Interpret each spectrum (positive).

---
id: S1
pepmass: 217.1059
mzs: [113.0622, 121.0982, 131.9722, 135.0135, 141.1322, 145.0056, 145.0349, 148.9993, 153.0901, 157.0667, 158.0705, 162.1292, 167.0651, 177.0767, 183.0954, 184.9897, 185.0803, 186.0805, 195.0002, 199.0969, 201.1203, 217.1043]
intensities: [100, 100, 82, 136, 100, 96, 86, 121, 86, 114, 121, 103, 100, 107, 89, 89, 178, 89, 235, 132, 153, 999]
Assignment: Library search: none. Formula: undetermined. Precursor loses CH4O to 185.0803, CH2O2 + H2O to 153.0901. tR 0.6 min.

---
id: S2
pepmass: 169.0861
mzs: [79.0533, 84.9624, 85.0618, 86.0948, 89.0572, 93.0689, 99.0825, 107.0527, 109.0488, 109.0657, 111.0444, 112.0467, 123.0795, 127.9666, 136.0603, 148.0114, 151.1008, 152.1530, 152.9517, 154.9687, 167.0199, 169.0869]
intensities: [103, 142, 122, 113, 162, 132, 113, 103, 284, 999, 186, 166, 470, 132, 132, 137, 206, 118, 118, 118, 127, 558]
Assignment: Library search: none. Formula: undetermined. Precursor loses CH2O2 to 123.0795, C2H4O2 to 109.0657. Fragments with one fitting formula: 111.0444 C6H7O2+, 109.0657 C7H9O+. tR 0.7 min.

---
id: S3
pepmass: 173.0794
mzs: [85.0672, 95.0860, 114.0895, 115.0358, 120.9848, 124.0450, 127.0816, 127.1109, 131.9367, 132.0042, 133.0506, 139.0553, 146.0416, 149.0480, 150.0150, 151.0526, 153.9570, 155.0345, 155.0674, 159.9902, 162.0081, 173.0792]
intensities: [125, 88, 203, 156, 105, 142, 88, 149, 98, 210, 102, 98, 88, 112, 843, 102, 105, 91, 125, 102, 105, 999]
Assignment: Best ion formula, uncertain: C6H14NaO4+. This spectrum alone may not be enough to confirm it. Much of the strong signal is not assigned to this ion. tR 0.8 min.

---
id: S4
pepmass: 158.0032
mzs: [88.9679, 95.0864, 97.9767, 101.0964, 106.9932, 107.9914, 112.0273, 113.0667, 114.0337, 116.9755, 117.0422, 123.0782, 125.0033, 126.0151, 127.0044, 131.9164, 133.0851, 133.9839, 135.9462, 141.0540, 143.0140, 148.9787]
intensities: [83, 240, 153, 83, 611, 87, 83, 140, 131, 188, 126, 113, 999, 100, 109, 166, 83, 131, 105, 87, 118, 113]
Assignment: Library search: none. Formula: undetermined. tR 1.4 min.

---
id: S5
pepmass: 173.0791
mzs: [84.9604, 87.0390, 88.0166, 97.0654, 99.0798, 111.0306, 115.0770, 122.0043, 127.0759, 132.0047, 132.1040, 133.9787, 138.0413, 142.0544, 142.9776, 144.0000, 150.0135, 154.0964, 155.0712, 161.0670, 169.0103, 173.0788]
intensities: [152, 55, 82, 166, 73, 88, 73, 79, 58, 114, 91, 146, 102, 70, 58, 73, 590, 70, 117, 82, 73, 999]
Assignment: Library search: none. Formula: undetermined. Precursor loses H2O + NH3 to 138.0413. tR 1.5 min.

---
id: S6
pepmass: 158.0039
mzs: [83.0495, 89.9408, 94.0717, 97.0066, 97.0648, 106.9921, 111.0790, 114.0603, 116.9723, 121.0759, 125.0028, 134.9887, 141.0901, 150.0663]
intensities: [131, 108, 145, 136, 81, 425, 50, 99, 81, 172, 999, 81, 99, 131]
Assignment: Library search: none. Formula: undetermined. Precursor loses C5H8 to 89.9408. tR 1.9 min.

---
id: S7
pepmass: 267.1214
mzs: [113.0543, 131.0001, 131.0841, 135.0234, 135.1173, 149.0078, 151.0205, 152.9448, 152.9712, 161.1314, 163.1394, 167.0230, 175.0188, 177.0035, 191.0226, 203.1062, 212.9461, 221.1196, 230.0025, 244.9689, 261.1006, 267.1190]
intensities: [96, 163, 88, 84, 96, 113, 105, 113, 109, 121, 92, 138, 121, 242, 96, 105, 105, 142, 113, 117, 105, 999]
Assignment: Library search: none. Formula: undetermined. Precursor loses CH2O2 + H2O to 203.1062. Fragments with one fitting formula: 135.1173 C10H15+. tR 1.9 min.

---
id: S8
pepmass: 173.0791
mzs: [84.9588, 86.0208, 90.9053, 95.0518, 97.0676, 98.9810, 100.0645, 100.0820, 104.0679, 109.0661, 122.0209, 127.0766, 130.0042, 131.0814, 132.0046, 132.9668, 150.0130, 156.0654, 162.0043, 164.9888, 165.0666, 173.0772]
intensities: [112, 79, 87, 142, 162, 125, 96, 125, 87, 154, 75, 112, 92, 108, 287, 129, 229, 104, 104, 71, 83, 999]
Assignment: Best ion formula, uncertain: C6H14NaO4+. This spectrum alone may not be enough to confirm it. Much of the strong signal is not assigned to this ion. tR 2.2 min.

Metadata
Mass spectrometer: maXis
Run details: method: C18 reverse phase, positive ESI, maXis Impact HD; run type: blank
Dataset: HMP cultures full set
Tags: bacteria, cultures, gut
